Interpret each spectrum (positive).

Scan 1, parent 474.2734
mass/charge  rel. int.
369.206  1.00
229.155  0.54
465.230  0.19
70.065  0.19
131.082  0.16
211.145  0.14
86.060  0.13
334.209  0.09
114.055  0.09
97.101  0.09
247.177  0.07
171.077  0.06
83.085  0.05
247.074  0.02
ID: Small ions: 97.101 C7H13+, 86.060 C4H8NO+, 83.085 C6H11+, 70.065 C4H8N+. Candidate ion formulas, none certain: C29H36N3O3+ 0.09. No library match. Eluted at 3.4 min.

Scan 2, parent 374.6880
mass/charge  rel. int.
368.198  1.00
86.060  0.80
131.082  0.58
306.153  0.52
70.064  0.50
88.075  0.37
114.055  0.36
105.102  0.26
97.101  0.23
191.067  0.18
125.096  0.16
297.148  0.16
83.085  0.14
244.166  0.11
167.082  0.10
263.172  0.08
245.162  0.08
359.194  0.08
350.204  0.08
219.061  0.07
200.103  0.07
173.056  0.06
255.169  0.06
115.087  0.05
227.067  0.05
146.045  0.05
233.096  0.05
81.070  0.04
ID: Small ions: 115.087 C5H11N2O+, 105.102 C4H13N2O+, 97.101 C7H13+, 88.075 C4H10NO+, 86.060 C4H8NO+, 83.085 C6H11+, 70.064 C4H8N+. Formula: undetermined. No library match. Eluted at 3.3 min.

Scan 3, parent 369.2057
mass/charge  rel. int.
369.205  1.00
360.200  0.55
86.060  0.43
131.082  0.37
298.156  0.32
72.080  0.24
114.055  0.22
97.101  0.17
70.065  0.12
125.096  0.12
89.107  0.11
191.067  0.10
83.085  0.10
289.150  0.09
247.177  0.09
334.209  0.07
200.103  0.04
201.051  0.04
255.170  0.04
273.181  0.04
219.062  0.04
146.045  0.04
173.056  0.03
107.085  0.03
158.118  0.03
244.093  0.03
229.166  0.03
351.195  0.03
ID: Small ions: 97.101 C7H13+, 89.107 C4H13N2+, 86.060 C4H8NO+, 83.085 C6H11+, 72.080 C4H10N+, 70.065 C4H8N+. Formula: undetermined. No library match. Eluted at 3.4 min.

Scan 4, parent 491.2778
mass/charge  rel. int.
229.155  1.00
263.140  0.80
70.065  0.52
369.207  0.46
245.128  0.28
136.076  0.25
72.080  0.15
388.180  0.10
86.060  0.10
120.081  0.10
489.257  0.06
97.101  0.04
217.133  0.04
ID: Small ions: 86.060 C4H8NO+, 72.080 C4H10N+, 70.065 C4H8N+. Formula: undetermined. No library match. Eluted at 3.5 min.

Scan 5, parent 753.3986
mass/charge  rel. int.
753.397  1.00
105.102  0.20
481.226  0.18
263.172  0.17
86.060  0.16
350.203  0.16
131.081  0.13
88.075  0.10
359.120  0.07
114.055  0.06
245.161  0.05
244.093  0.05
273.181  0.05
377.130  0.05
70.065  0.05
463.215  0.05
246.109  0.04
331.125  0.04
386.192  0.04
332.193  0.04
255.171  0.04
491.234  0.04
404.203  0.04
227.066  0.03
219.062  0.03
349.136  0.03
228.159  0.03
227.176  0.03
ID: Small ions: 105.102 C4H13N2O+, 88.075 C4H10NO+, 86.060 C4H8NO+, 70.065 C4H8N+. Candidate ion formulas, none certain: C34H61N2O16+ 0.08. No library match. Eluted at 3.4 min.

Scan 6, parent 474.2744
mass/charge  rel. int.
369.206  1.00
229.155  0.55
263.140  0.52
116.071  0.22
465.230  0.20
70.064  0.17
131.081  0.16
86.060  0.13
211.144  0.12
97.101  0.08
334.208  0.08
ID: Small ions: 116.071 C5H10NO2+, 97.101 C7H13+, 86.060 C4H8NO+, 70.064 C4H8N+. Candidate ion formulas, none certain: C29H36N3O3+ 0.10. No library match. Eluted at 3.3 min.

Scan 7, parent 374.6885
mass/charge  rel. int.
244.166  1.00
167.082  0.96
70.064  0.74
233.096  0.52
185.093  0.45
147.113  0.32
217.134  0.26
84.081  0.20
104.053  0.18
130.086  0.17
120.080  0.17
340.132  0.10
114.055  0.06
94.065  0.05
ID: Small ions: 84.081 C5H10N+, 70.064 C4H8N+. Formula: undetermined. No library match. Eluted at 3.6 min.

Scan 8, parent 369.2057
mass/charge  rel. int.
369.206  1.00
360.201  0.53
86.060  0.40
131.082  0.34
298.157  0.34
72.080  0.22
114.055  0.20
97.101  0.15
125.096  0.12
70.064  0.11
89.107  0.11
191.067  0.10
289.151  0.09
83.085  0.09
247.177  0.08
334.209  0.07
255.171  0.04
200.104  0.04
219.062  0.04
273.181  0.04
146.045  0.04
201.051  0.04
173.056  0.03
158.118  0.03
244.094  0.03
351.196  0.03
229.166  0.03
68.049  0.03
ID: Small ions: 97.101 C7H13+, 89.107 C4H13N2+, 86.060 C4H8NO+, 83.085 C6H11+, 72.080 C4H10N+, 70.064 C4H8N+. Formula: undetermined. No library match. Eluted at 3.5 min.

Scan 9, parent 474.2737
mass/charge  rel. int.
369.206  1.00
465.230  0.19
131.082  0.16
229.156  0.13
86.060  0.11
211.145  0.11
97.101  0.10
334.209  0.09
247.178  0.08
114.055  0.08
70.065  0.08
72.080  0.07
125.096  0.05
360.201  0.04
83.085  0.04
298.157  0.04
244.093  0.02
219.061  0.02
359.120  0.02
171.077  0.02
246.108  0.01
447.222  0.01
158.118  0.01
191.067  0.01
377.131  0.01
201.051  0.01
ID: Small ions: 97.101 C7H13+, 86.060 C4H8NO+, 72.080 C4H10N+, 70.065 C4H8N+. Formula: undetermined. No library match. Eluted at 3.6 min.

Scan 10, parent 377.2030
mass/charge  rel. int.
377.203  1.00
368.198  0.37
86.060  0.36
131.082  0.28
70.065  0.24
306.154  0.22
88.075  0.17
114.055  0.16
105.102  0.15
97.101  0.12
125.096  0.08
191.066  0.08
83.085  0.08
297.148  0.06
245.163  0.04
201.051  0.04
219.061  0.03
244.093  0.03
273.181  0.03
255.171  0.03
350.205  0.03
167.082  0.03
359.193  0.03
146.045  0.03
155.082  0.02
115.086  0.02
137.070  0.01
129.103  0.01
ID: Mass differences fit C5H8O4 to 245.163. Small ions: 115.086 C5H11N2O+, 105.102 C4H13N2O+, 97.101 C7H13+, 88.075 C4H10NO+, 86.060 C4H8NO+, 83.085 C6H11+, 70.065 C4H8N+. Formula: undetermined. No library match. Eluted at 3.5 min.

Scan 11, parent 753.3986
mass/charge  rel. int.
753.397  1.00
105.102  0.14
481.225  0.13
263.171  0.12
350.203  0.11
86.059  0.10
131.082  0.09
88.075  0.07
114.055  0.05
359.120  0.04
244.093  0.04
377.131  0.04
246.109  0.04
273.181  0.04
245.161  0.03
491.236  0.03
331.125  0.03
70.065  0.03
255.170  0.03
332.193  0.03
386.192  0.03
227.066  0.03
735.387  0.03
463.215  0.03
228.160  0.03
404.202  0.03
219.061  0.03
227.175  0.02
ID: Mass differences fit H2O to 735.387. Small ions: 105.102 C4H13N2O+, 88.075 C4H10NO+, 86.059 C4H8NO+, 70.065 C4H8N+. Candidate ion formulas, none certain: C35H57N6O12+ 0.10. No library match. Eluted at 3.3 min.

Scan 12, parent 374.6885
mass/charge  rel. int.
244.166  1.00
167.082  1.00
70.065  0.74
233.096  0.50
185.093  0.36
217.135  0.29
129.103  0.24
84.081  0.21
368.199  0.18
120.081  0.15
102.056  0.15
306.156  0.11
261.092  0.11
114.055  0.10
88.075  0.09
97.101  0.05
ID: Small ions: 120.081 C8H10N+, 114.055 C5H8NO2+, 102.056 C4H8NO2+, 97.101 C7H13+, 88.075 C4H10NO+, 84.081 C5H10N+, 70.065 C4H8N+. Formula: undetermined. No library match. Eluted at 3.5 min.

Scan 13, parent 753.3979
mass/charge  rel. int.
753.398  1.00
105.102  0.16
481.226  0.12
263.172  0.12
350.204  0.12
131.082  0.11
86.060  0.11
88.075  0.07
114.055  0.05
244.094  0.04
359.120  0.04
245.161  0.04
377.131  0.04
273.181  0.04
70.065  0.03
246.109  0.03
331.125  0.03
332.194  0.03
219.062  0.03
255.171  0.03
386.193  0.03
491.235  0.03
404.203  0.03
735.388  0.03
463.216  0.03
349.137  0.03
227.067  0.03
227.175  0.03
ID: Mass differences fit H2O to 735.388. Small ions: 105.102 C4H13N2O+, 88.075 C4H10NO+, 86.060 C4H8NO+, 70.065 C4H8N+. Formula: undetermined. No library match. Eluted at 3.3 min.

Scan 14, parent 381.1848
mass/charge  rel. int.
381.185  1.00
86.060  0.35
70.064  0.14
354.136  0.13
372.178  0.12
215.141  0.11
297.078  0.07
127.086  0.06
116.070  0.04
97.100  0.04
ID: Small ions: 116.070 C5H10NO2+, 97.100 C7H13+, 86.060 C4H8NO+, 70.064 C4H8N+. Formula: undetermined. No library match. Eluted at 3.6 min.

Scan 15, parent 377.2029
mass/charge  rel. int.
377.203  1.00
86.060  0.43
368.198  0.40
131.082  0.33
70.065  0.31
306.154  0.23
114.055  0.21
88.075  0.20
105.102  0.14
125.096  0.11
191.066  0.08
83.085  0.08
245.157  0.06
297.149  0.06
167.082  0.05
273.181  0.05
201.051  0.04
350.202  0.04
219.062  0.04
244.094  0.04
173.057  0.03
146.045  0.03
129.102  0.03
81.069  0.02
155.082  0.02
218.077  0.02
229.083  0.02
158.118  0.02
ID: Small ions: 105.102 C4H13N2O+, 88.075 C4H10NO+, 86.060 C4H8NO+, 83.085 C6H11+, 70.065 C4H8N+. Formula: undetermined. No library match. Eluted at 3.5 min.

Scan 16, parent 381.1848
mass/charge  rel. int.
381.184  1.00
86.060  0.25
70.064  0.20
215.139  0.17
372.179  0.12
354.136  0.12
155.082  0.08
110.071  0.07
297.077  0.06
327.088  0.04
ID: Small ions: 86.060 C4H8NO+, 70.064 C4H8N+. Formula: undetermined. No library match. Eluted at 3.5 min.

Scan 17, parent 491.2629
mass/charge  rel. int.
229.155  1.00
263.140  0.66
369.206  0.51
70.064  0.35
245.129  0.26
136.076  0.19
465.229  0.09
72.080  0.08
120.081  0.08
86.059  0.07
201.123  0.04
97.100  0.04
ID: Small ions: 86.059 C4H8NO+, 72.080 C4H10N+, 70.064 C4H8N+. Formula: undetermined. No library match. Eluted at 3.6 min.

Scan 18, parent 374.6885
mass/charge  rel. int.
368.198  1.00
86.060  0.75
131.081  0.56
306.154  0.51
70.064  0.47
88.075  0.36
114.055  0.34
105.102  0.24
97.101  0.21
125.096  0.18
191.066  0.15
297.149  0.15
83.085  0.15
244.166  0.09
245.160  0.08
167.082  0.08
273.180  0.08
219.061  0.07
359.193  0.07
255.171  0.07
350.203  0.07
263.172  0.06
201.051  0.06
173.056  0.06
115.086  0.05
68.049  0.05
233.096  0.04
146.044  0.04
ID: Small ions: 105.102 C4H13N2O+, 97.101 C7H13+, 88.075 C4H10NO+, 86.060 C4H8NO+, 83.085 C6H11+, 70.064 C4H8N+. Formula: undetermined. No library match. Eluted at 3.3 min.

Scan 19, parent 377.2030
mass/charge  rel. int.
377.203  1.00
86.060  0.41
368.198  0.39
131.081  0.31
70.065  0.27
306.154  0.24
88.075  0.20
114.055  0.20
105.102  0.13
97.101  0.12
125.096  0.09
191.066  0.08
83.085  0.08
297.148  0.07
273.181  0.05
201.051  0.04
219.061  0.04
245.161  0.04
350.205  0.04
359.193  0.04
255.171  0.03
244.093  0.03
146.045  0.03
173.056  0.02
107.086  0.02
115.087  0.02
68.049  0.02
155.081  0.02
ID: Small ions: 115.087 C5H11N2O+, 105.102 C4H13N2O+, 97.101 C7H13+, 88.075 C4H10NO+, 86.060 C4H8NO+, 83.085 C6H11+, 70.065 C4H8N+. Formula: undetermined. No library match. Eluted at 3.4 min.

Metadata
Source: Burkholderia dolosa
Instrument: impact II
Sample: medium: LB; strain: AU0645; time: 24 h; extract: solid-phase extraction
Study: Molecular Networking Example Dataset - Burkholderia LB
Keywords: Burkholderia, ornibactin
